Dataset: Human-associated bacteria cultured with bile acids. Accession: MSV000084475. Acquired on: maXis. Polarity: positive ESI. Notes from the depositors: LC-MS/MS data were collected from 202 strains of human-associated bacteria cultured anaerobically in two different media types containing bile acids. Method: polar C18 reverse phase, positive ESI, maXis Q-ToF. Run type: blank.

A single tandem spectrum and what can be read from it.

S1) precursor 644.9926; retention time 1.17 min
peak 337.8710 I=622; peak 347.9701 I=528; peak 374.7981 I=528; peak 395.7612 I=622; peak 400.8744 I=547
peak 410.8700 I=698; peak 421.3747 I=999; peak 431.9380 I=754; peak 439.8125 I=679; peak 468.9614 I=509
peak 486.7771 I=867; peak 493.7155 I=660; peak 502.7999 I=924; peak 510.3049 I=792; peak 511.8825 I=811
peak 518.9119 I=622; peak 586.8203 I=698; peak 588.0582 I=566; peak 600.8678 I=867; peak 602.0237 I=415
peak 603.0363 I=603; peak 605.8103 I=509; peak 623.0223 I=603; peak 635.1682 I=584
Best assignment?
Likely inorganic or metal-containing ion. Confidence 0.65.
